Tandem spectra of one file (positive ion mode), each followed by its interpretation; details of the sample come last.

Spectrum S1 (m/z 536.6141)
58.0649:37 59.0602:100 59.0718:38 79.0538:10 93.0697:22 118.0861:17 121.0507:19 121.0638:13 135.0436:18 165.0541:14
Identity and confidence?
Fragments with one fitting formula: 118.0861 C5H12NO2+, 93.0697 C7H9+, 79.0538 C6H7+, 59.0602 C2H7N2+, 58.0649 C3H8N+. Retention time: 232 s.

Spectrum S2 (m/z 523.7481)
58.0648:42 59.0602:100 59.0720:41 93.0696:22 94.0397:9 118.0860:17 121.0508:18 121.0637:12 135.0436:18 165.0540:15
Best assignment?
Fragments with one fitting formula: 118.0860 C5H12NO2+, 94.0397 C4H4N3+, 93.0696 C7H9+, 59.0602 C2H7N2+, 58.0648 C3H8N+. Retention time: 233 s.

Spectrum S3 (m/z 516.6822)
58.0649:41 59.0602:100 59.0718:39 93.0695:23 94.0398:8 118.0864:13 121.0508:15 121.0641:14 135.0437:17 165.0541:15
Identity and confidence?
Fragments with one fitting formula: 118.0864 C5H12NO2+, 94.0398 C4H4N3+, 93.0695 C7H9+, 59.0602 C2H7N2+, 58.0649 C3H8N+. Retention time: 234 s.

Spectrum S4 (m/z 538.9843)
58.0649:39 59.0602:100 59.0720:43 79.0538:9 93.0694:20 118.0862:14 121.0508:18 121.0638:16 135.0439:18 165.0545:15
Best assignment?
Fragments with one fitting formula: 118.0862 C5H12NO2+, 79.0538 C6H7+, 59.0602 C2H7N2+, 58.0649 C3H8N+. Retention time: 235 s.

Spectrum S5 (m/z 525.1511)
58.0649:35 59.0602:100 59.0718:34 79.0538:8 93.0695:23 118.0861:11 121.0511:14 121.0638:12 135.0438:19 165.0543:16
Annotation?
Fragments with one fitting formula: 118.0861 C5H12NO2+, 59.0602 C2H7N2+, 58.0649 C3H8N+. Retention time: 235 s.

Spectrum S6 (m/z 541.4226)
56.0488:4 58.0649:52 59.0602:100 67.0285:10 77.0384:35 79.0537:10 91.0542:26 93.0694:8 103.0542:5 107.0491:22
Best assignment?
Fragments with one fitting formula: 107.0491 C7H7O+, 103.0542 C8H7+, 91.0542 C7H7+, 77.0384 C6H5+, 59.0602 C2H7N2+, 58.0649 C3H8N+. Retention time: 236 s.

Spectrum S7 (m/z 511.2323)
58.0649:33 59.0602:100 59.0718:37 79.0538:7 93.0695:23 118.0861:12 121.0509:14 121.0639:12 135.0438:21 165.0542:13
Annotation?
Fragments with one fitting formula: 118.0861 C5H12NO2+, 93.0695 C7H9+, 79.0538 C6H7+, 59.0602 C2H7N2+, 58.0649 C3H8N+. Retention time: 236 s.

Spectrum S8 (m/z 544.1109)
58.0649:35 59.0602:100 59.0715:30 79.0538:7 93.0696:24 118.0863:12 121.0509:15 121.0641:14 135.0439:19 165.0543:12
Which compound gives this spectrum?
Fragments with one fitting formula: 118.0863 C5H12NO2+, 93.0696 C7H9+, 59.0602 C2H7N2+, 58.0649 C3H8N+. Retention time: 237 s.

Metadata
Source given for the study: Water
Material: drinking water passive sampler extract
Method: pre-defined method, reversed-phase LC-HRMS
